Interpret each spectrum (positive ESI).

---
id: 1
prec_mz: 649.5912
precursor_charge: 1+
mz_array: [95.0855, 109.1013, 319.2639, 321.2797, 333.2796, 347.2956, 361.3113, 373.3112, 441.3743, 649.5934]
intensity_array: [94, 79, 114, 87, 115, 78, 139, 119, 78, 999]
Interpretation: A weak lead: CE 18:2, C45H76O2, [M+H]+. Retention time: 1716 s.
Peaks: 649.5934 = C45H77O2+ (precursor); 441.3743 = C30H49O2+; 373.3112 = C25H41O2+; 361.3113 = C24H41O2+; 347.2956 = C23H39O2+; 333.2796 = C22H37O2+; 321.2797 = C21H37O2+; 319.2639 = C21H35O2+; 109.1013 = C8H13+; 95.0855 = C7H11+

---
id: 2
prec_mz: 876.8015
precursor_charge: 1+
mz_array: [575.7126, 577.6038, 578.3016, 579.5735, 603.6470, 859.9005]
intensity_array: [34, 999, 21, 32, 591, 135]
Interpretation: Tentative composition C55H106NO6+. Retention time: 1694 s.

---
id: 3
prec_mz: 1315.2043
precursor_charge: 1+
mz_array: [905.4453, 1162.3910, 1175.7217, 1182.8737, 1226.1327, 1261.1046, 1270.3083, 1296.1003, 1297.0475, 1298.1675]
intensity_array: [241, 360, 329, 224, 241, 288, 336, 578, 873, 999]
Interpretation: Tentative composition C90H156NO4+. This ion alone may not settle the call. Retention time: 1713 s.

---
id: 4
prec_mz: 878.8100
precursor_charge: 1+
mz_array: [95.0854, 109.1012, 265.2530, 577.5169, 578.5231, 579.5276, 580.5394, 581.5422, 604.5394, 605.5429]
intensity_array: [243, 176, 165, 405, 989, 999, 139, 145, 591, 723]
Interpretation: Tentative composition C55H106NO6+. What was isolated is the M+2 isotope of that ion. Retention time: 1698 s.

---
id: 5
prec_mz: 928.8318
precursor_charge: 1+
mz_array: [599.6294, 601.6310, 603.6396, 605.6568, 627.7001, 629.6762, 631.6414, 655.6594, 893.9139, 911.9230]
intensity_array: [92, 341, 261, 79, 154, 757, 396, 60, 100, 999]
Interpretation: Tentative composition C59H110NO6+. This scan alone may not settle the call. Retention time: 1698 s.

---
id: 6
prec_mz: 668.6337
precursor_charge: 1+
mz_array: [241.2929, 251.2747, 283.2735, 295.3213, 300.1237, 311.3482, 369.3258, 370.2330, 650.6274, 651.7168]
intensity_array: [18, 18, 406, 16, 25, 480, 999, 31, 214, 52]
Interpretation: Tentative composition C45H82NO2+. This scan alone may not settle the call. Some main peaks are unassigned, so the spectrum may be mixed. Retention time: 1755 s.

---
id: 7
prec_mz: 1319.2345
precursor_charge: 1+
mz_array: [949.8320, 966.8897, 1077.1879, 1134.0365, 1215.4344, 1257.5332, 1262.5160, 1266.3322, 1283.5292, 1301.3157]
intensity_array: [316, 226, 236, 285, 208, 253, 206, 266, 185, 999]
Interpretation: Ion formula C90H160NO4+; adduct and structure open. This ion alone may not settle the call. Retention time: 1755 s.

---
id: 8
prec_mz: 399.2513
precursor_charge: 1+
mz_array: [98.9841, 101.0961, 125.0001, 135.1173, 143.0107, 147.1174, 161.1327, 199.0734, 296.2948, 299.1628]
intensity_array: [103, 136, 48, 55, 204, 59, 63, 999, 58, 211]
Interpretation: [M+H]+ of C18H39O7P, probably Tri(butoxyethyl)phosphate, CCCCOCCOP(=O)(OCCOCCCC)OCCOCCCC. Class: Organic phosphoric acids and derivatives. Retention time: 1741 s.
Structure candidates for C18H39O7P [M+H]+, most likely first: Tri(butoxyethyl)phosphate, CCCCOCCOP(=O)(OCCOCCCC)OCCOCCCC, p=0.87; none of these, p=0.13
Peaks: 299.1628 = C12H28O6P+ (*OP(=O)(OCCOCCCC)OCCOCCCC); 199.0734 = C6H16O5P+; 161.1327 = C12H17+; 147.1174 = C11H15+; 143.0107 = C2H8O5P+; 135.1173 = C10H15+; 125.0001 = C2H6O4P+; 101.0961 = C6H13O+ (*CCOCCCC); 98.9841 = H4O4P+

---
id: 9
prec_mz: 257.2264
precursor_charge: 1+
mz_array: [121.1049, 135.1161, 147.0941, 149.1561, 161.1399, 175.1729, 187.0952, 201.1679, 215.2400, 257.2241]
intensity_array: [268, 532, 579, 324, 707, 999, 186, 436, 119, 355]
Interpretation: Ion formula C19H29+; adduct and structure open. This scan alone may not settle the call. Some main peaks are unassigned, so the spectrum may be mixed. Retention time: 1714 s.

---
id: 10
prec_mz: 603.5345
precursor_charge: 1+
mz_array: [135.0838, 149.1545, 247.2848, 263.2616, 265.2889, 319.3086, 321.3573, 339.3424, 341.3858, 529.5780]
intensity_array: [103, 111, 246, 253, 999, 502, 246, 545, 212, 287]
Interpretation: Tentative composition C39H71O4+. Retention time: 1700 s.

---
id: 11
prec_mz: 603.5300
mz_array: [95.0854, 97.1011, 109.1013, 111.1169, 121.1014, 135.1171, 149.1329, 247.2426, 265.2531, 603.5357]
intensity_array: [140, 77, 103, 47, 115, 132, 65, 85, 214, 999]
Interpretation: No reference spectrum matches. Formula: undetermined. Fragments with one fitting formula: 149.1329 C11H17+, 135.1171 C10H15+, 121.1014 C9H13+, 111.1169 C8H15+, 109.1013 C8H13+, 97.1011 C7H13+, 95.0854 C7H11+. Retention time: 1727 s.

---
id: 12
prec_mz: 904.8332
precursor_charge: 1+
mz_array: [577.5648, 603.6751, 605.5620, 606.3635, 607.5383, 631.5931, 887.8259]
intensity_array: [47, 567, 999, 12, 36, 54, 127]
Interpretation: Tentative composition C57H110NO6+. This scan alone may not settle the call. Retention time: 1728 s.

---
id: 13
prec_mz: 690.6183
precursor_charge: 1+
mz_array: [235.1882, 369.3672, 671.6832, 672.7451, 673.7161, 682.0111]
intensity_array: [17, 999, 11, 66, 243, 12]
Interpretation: Tentative composition C47H80NO2+. Some main peaks are unassigned, so the spectrum may be mixed. Retention time: 1694 s.

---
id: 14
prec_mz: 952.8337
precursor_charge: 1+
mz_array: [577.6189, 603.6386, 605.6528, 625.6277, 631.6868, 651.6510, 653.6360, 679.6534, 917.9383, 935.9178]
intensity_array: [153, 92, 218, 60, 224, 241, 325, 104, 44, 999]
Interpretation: Tentative composition C61H110NO6+. Retention time: 1685 s.

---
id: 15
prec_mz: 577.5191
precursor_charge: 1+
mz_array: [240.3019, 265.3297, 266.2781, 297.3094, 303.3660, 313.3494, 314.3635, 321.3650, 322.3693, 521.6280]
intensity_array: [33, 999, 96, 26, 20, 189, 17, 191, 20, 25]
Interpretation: Ion formula C37H69O4+; adduct and structure open. This scan alone may not settle the call. Retention time: 1688 s.

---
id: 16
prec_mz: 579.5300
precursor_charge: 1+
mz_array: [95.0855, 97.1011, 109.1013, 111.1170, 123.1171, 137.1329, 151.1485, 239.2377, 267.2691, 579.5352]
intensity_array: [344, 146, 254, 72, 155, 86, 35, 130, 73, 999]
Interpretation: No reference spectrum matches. Formula: undetermined. Fragments with one fitting formula: 151.1485 C11H19+, 137.1329 C10H17+, 123.1171 C9H15+, 111.1170 C8H15+, 109.1013 C8H13+, 97.1011 C7H13+, 95.0855 C7H11+. Retention time: 1726 s.

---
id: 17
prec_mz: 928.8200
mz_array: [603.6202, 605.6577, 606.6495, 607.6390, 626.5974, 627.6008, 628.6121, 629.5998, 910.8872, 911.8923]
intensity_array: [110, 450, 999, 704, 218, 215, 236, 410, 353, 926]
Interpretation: Tentative composition C59H108NO6+. What was isolated is the M+2 isotope of that ion. Retention time: 1688 s.

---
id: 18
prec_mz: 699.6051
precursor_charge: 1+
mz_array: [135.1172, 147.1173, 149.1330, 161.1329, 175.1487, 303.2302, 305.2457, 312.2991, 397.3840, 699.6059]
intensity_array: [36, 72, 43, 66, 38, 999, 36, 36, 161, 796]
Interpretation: [M+Na]+ of C47H80O2; probably SE 29:1/18:2, CCCCCC=CCC=CCCCCCCCC(=O)OC1CCC2(C)C(=CCC3C2CCC2(C)C(C(C)CCC(CC)C(C)C)CCC32)C1 or a near isomer. Class: Steroids and steroid derivatives. Retention time: 1751 s.
Structure candidates for C47H80O2 [M+Na]+, most likely first: SE 29:1/18:2, CCCCCC=CCC=CCCCCCCCC(=O)OC1CCC2(C)C(=CCC3C2CCC2(C)C(C(C)CCC(CC)C(C)C)CCC32)C1, p=0.78; none of these, p=0.22
Peaks: 699.6059 = C47H80NaO2+ (precursor); 397.3840 = C29H49+; 303.2302 = C18H32NaO2+; 161.1329 = C12H17+; 149.1330 = C11H17+; 147.1173 = C11H15+

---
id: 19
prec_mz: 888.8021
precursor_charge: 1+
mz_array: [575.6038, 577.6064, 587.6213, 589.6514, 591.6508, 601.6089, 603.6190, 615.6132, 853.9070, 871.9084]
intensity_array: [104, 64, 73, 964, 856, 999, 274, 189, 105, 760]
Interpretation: Tentative composition C56H106NO6+. Retention time: 1683 s.

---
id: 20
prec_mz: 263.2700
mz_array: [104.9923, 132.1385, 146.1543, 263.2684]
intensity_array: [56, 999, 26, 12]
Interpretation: Tentative composition C14H35N2O2+. Retention time: 1746 s.
Peaks: 263.2684 = C14H35N2O2+ (precursor); 132.1385 = C7H18NO+

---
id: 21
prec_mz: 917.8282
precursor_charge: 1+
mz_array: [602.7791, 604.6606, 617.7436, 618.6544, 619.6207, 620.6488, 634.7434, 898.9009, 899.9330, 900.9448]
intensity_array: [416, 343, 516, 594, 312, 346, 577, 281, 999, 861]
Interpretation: Tentative composition C57H109N2O6+. This scan alone may not settle the call. Retention time: 1690 s.

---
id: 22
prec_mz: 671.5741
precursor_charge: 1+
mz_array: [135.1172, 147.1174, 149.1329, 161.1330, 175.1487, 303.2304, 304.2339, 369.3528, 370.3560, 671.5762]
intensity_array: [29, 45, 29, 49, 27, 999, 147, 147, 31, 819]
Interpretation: A weak lead: CE 18:2, C45H76O2, [M+Na]+. Retention time: 1708 s.
Peaks: 671.5762 = C45H76NaO2+ (precursor); 369.3528 = C27H45+; 303.2304 = C18H32NaO2+; 161.1330 = C12H17+; 147.1174 = C11H15+

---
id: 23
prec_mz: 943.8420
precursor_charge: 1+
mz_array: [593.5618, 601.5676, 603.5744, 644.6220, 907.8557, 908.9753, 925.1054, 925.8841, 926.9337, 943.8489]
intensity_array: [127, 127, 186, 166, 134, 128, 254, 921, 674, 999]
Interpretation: Tentative composition C59H111N2O6+. This ion alone may not settle the call. Retention time: 1695 s.

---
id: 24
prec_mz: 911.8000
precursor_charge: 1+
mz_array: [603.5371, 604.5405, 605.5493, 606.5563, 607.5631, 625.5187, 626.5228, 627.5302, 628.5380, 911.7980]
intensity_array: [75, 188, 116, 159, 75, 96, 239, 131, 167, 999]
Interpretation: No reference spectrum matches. Formula: undetermined. Retention time: 1735 s.

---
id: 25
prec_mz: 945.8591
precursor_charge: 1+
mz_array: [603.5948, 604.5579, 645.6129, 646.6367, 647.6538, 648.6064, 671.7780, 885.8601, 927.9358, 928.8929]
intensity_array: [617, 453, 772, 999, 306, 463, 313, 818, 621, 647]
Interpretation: Tentative composition C59H113N2O6+. This ion alone may not settle the call. Retention time: 1733 s.

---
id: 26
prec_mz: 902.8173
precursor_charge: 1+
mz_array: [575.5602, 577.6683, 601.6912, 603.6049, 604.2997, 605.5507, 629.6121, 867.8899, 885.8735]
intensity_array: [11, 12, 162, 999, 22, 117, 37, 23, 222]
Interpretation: Ion formula C57H108NO6+; adduct and structure open. This scan alone may not settle the call. Retention time: 1694 s.

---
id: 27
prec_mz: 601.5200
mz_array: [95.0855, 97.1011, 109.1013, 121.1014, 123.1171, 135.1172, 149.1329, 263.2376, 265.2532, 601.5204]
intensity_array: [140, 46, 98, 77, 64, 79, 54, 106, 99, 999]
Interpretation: Tentative composition C39H69O4+. Retention time: 1696 s.
Peaks: 601.5204 = C39H69O4+ (precursor); 265.2532 = C18H33O+; 263.2376 = C18H31O+; 149.1329 = C11H17+; 135.1172 = C10H15+; 123.1171 = C9H15+; 121.1014 = C9H13+; 109.1013 = C8H13+; 97.1011 = C7H13+; 95.0855 = C7H11+

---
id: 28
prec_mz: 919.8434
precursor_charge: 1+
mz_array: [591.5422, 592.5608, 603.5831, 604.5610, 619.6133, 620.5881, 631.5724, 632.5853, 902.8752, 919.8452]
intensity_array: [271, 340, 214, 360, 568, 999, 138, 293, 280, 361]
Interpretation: Tentative composition C57H111N2O6+. This ion alone may not settle the call. Retention time: 1735 s.
Peaks: 919.8452 = C57H111N2O6+ (precursor); 632.5853 = C37H78NO6+; 619.6133 = C40H79N2O2+; 603.5831 = C39H75N2O2+

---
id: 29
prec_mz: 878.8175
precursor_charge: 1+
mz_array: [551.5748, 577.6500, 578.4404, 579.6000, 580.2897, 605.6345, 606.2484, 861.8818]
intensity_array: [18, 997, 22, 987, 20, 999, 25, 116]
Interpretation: Tentative composition C55H108NO6+. This scan alone may not settle the call. Retention time: 1730 s.

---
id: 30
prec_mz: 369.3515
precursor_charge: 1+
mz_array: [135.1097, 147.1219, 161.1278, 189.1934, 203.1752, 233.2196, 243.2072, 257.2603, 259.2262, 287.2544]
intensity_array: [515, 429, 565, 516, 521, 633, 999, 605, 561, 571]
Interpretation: Tentative composition C27H45+. This scan alone may not settle the call. Some main peaks are unassigned, so the spectrum may be mixed. Retention time: 1702 s.

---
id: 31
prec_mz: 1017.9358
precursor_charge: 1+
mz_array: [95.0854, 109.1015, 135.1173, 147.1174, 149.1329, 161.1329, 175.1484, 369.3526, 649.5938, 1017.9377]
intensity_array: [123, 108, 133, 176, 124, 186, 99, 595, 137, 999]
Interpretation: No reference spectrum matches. Formula: undetermined. Fragments with one fitting formula: 161.1329 C12H17+, 149.1329 C11H17+, 147.1174 C11H15+, 135.1173 C10H15+, 109.1015 C8H13+, 95.0854 C7H11+. Retention time: 1714 s.

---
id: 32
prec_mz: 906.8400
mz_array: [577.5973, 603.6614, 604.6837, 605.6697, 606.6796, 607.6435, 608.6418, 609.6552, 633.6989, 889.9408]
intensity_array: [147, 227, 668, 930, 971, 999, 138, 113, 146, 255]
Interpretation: Tentative composition C57H110NO6+. What was isolated is the M+2 isotope of that ion. Retention time: 1731 s.

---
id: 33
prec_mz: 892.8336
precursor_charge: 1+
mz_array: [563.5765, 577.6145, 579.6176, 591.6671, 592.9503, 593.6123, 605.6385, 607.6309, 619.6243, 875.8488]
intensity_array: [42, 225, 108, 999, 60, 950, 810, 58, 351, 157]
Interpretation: Tentative composition C56H110NO6+. This scan alone may not settle the call. Retention time: 1750 s.
Peaks: 563.5765 = C38H75O2+

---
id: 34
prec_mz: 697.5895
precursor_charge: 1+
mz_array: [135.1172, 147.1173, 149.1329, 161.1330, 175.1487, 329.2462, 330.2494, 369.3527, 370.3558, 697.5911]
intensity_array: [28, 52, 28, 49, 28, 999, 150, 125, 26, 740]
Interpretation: Likely formula C47H78O2 ([M+Na]+, ion C47H78NaO2+). Class: Steroids and steroid derivatives. Retention time: 1720 s.
Peaks: 697.5911 = C47H78NaO2+ (precursor); 369.3527 = C27H45+; 329.2462 = C20H34NaO2+; 161.1330 = C12H17+; 147.1173 = C11H15+

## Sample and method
Acquired on: LTQ Velos ETD
Sample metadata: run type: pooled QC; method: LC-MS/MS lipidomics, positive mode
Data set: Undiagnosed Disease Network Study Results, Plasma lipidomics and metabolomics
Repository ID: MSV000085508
